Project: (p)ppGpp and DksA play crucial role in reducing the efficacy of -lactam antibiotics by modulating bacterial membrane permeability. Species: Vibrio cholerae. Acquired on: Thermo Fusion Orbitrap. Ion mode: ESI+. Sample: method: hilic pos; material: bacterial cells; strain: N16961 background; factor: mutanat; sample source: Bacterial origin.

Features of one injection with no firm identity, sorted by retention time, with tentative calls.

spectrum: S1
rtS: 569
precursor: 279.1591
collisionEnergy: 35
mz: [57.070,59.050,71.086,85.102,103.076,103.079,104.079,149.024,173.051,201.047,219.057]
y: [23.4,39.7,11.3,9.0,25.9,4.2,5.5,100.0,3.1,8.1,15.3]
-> Likely formula C16H22O4 ([M+H]+, ion C16H23O4+). Class: Benzene and substituted derivatives. The spectrum may be mixed.
Annotated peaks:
57.070 C4H9+
59.050 C3H7O+
71.086 C5H11+
85.102 C6H13+
103.076 C5H11O2+
149.024 C8H5O3+
Candidates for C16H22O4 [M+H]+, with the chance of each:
Octyl hydrogen phthalate, CCCCCCCCOC(=O)c1ccccc1C(=O)O: 0.15
Diisobutyl phthalate, CC(C)COC(=O)c1ccccc1C(=O)OCC(C)C: 0.07
Dibutyl phthalate, CCCCOC(=O)c1ccccc1C(=O)OCCCC: 0.05
not listed: 0.73

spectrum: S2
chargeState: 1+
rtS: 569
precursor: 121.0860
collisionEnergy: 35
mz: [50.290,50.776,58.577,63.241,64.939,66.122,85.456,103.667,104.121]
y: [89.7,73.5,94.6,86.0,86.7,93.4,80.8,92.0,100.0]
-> Best ion formula, uncertain: C5H13O3+. This scan alone may not settle the call. Much of the strong signal is not assigned to this ion.

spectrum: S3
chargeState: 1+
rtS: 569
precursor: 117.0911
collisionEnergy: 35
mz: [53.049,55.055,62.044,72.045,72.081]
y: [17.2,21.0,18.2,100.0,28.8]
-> Ion formula C6H13O2+; adduct and structure open. Much of the strong signal is not assigned to this ion.

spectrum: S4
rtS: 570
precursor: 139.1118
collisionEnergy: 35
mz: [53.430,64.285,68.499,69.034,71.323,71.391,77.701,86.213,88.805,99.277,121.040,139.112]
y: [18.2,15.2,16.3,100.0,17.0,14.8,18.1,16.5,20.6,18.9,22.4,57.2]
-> Likely formula C9H14O ([M+H]+, ion C9H15O+). Much of the strong signal is not assigned to this ion.

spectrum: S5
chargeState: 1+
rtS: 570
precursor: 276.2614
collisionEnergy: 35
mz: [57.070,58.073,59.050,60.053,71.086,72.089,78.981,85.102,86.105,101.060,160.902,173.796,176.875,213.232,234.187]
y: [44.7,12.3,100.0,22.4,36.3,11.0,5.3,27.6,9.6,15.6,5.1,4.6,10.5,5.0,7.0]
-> Likely formula C16H34O3 ([M+H]+, ion C16H35O3+). What was isolated is the M+1 isotope of that ion.

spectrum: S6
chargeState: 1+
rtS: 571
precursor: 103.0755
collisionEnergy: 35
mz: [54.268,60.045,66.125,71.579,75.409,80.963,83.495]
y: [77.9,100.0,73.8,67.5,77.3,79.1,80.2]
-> Ion formula C5H11O2+; adduct and structure open. This scan alone may not settle the call. Much of the strong signal is not assigned to this ion.

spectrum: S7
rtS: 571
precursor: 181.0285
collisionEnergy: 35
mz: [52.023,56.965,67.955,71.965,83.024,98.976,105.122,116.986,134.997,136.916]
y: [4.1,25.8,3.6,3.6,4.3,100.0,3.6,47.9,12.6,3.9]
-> Likely inorganic or metal-containing ion.

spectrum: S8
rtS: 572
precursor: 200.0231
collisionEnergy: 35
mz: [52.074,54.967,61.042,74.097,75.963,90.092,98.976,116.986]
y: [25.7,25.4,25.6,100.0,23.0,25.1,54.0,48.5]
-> Likely inorganic or metal-containing ion. This scan alone may not settle the call.

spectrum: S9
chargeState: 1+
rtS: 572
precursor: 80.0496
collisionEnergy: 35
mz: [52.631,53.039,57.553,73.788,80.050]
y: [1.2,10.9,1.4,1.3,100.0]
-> Ion formula C5H6N+; adduct and structure open. This scan alone may not settle the call.
Annotated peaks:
53.039 C4H5+
80.050 C5H6N+ (precursor)

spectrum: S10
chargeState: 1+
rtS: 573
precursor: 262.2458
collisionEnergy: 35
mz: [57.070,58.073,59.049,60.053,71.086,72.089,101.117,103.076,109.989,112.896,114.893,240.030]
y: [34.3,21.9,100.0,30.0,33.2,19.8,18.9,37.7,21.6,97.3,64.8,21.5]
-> Ion formula C15H33O3+; adduct and structure open. What was isolated is the M+1 isotope of that ion.

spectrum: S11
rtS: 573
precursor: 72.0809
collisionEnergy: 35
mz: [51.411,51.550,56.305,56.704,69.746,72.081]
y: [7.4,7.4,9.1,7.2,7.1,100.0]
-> Best ion formula, uncertain: C4H10N+. Another ion of the same compound would help confirm this.

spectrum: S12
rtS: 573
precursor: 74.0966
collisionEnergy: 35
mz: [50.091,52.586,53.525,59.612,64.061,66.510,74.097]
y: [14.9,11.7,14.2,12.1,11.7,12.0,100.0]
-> Best ion formula, uncertain: C4H12N+. This scan alone may not settle the call.

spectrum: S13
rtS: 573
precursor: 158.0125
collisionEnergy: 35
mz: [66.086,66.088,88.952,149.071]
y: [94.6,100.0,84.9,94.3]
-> Likely inorganic or metal-containing ion. This scan alone may not settle the call.

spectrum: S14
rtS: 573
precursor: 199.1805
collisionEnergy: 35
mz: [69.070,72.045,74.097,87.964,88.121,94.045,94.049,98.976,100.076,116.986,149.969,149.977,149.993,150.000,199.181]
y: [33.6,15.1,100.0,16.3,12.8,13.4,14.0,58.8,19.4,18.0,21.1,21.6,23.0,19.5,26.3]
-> Ion formula C11H23N2O+; adduct and structure open. This scan alone may not settle the call. Much of the strong signal is not assigned to this ion. The spectrum may be mixed.

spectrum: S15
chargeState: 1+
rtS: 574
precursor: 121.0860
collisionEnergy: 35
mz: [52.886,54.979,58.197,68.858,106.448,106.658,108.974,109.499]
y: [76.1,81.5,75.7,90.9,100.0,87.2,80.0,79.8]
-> Best ion formula, uncertain: C5H13O3+. This scan alone may not settle the call. Much of the strong signal is not assigned to this ion.

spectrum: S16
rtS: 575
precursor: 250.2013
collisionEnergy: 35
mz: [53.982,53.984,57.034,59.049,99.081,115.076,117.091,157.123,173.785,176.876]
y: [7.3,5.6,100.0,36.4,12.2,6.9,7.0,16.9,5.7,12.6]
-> Best ion formula, uncertain: C12H28NO4+.
Annotated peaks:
57.034 C3H5O+
59.049 C3H7O+
99.081 C6H11O+
115.076 C6H11O2+
117.091 C6H13O2+
157.123 C9H17O2+
Candidates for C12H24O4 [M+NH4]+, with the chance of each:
C=CCOCC(C)OCC(C)OCC(C)O: 0.31
2-[2-(2-prop-2-enoxypropoxy)propoxy]propan-1-ol, C=CCOC(C)COC(C)COC(C)CO: 0.05
not listed: 0.64
